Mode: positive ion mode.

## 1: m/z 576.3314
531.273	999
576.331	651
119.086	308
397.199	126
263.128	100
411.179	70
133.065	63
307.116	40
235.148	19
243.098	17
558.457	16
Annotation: Ranked ion formulas (unconfirmed): C35H46NO6+, score 0.53; C28H51NO9P+, score 0.09. Under C35H46NO6+: peaks explained: 531.273 C33H39O6+, 411.179 C24H27O6+, 397.199 C24H29O5+, 263.128 C15H19O4+, 133.065 C9H9O+, 119.086 C9H11+. Precursor loses C2H7N to 531.273. RT = 2.6 min

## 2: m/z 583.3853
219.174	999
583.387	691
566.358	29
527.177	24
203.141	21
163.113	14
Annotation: Tentative composition C33H51N4O5+. Estimated probability 0.57. RT = 2.6 min.
Annotated peaks: m/z 583.387 C33H51N4O5+ (precursor) | m/z 219.174 C15H23O+
Chance of each structure for C33H47N3O5 [M+NH4]+: 46% CC(C)(C)c1cc(Cn2c(=O)[nH]c(=O)n(Cc3cc(C(C)(C)C)c(O)c(C(C)(C)C)c3)c2=O)cc(C(C)(C)C)c1O | 54% something else

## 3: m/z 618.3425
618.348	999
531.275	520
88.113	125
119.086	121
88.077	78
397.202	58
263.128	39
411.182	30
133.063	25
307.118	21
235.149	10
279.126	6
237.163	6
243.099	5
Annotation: Ranked ion formulas (unconfirmed): C37H48NO7+, score 0.27. By mass alone: 119.086 C9H11+, 88.077 C4H10NO+. RT = 2.6 min

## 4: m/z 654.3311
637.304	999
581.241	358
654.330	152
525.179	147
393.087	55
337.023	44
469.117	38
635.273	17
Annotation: [M+NH4]+ of C33H50O8P2; best candidate, uncertain: CC(C)(C)c1ccc(OP2(=O)OCC3(CO2)COP(=O)(Oc2ccc(C(C)(C)C)cc2C(C)(C)C)OC3)c(C(C)(C)C)c1. Estimated probability 0.63. RT = 2.7 min.
Annotated peaks: m/z 654.330 C33H54NO8P2+ (precursor) | m/z 637.304 C33H51O8P2+ (loss of NH3) | m/z 581.241 C29H43O8P2+ (loss of C4H11N) | m/z 525.179 C25H35O8P2+ | m/z 393.087 C15H23O8P2+ | m/z 337.023 C11H15O8P2+
Chance of each structure for C33H50O8P2 [M+NH4]+: 63% CC(C)(C)c1ccc(OP2(=O)OCC3(CO2)COP(=O)(Oc2ccc(C(C)(C)C)cc2C(C)(C)C)OC3)c(C(C)(C)C)c1 | 37% something else

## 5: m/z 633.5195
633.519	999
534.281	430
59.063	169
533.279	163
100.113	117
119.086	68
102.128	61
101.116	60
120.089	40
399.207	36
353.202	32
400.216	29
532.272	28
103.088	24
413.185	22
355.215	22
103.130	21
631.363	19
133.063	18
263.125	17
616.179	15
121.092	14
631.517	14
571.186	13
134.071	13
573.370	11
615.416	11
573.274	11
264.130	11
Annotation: Tentative composition C38H69N2O5+. Another ion of the same compound would help confirm this. RT = 2.8 min

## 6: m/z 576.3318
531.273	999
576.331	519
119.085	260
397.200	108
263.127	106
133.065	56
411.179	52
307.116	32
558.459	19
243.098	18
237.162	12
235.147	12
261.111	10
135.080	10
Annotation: Ranked ion formulas (unconfirmed): C35H46NO6+, score 0.59; C28H51NO9P+, score 0.14. Under C35H46NO6+: assigned ions: 531.273 C33H39O6+, 411.179 C24H27O6+, 397.200 C24H29O5+, 263.127 C15H19O4+, 133.065 C9H9O+, 119.085 C9H11+. Precursor loses C2H7N to 531.273. RT = 3.0 min

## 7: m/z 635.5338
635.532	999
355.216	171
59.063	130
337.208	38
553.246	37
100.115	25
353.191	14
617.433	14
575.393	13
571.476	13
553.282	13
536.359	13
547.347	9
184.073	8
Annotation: Tentative composition C38H71N2O5+. Another ion of the same compound would help confirm this. RT = 3.0 min

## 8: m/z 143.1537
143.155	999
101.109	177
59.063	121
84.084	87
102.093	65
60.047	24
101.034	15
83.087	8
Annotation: Tentative composition C8H19N2+. The call may need more than this one scan. RT = 3.1 min

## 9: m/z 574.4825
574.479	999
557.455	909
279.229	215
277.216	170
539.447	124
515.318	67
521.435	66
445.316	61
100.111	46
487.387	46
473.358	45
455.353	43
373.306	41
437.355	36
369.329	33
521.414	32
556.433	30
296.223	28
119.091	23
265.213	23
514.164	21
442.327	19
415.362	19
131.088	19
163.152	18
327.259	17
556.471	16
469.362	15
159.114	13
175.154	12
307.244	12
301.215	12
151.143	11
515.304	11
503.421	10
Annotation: The ion is C36H64NO4+. This scan alone may not settle the call. Estimated probability 0.97. RT = 3.4 min.
Annotated peaks: m/z 574.479 C36H64NO4+ (precursor) | m/z 557.455 C36H61O4+ (loss of NH3) | m/z 539.447 C36H59O3+ (loss of H2O + NH3) | m/z 521.435 C36H57O2+ (loss of 2 H2O + NH3) | m/z 277.216 C18H29O2+
Chance of each structure for C36H60O4 [M+NH4]+: 6% CCC=CCC=CCC=CCCCCCCCC(=O)OOC(=O)CCCCCCCC=CCC=CCCCCC | 4% CCC=CCC=CCC=CCCCCCCCC(=O)OC(CCCCCCC=CCC=CCCCCC)C(=O)O | 3% C=CCCCCC1C=CC(CCCCCCCC(=O)O)C(C=CCCCCCCCC(=O)O)C1CCCCC=C | 87% something else

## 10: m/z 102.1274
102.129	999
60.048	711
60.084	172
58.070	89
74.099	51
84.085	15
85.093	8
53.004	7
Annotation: Tentative composition C6H16N+. RT = 3.5 min

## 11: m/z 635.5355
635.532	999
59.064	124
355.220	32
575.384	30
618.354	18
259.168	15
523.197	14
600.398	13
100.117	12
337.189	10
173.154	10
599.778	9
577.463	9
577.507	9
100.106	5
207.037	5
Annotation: Tentative composition C38H71N2O5+. Another ion of the same compound would help confirm this. RT = 3.5 min

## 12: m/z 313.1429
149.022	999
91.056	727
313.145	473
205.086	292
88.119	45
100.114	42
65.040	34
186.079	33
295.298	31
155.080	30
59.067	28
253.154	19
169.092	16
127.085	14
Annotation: The ion is C19H21O4+. This scan alone may not settle the call. RT = 3.6 min

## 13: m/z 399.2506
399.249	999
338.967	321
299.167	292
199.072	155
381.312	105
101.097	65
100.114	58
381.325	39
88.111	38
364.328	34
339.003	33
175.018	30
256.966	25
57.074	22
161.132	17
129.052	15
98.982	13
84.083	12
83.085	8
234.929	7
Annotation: [M+H]+ of C18H39O7P, probably Tri(butoxyethyl)phosphate, CCCCOCCOP(=O)(OCCOCCCC)OCCOCCCC. RT = 3.7 min

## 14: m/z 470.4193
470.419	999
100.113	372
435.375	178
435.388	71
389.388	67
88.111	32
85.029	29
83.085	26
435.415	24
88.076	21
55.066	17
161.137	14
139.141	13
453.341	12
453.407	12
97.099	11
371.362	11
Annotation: The ion is C28H56NO4+. This scan alone may not settle the call. Estimated probability 0.94. RT = 3.7 min.
Annotated peaks: m/z 470.419 C28H56NO4+ (precursor) | m/z 100.113 C6H14N+ | m/z 88.076 C4H10NO+ | m/z 85.029 C4H5O2+ | m/z 83.085 C6H11+
Chance of each structure for C28H55NO4 [M+H]+: 5% CCCCCCCCCCCCCCCCCCOC(=O)C(CC(C)C)N(C)C(=O)OCC | 5% CCCCCCCCCCCCCCCCCOC(=O)C(CC(C)C)N(C)C(=O)OCCC | 4% CCCCCCCCCCCCCCCOC(=O)C(CC(C)C)N(C)C(=O)OCC(C)(C)C | 4% CCCCCCCCCCCCCCCCOC(=O)C(CC(C)C)N(C)C(=O)OCC(C)C | 3% CCCCCCCCCCCCCCCCOC(=O)C(CC(C)C)N(C)C(=O)OCCCC | 79% something else

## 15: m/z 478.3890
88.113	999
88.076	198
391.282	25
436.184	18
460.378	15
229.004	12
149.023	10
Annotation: Tentative composition C29H52NO4+. This scan alone may not settle the call. RT = 3.8 min

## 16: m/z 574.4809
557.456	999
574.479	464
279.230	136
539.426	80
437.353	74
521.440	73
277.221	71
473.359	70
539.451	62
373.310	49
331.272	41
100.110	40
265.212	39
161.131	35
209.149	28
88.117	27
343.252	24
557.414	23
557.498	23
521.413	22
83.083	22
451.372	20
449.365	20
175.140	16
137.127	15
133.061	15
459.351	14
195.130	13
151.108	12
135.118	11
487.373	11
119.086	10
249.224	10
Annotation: The ion is C36H64NO4+. This scan alone may not settle the call. Estimated probability 0.91. RT = 3.8 min.
Annotated peaks: m/z 574.479 C36H64NO4+ (precursor) | m/z 557.456 C36H61O4+ (loss of NH3) | m/z 373.310 C25H41O2+ | m/z 279.230 C18H31O2+

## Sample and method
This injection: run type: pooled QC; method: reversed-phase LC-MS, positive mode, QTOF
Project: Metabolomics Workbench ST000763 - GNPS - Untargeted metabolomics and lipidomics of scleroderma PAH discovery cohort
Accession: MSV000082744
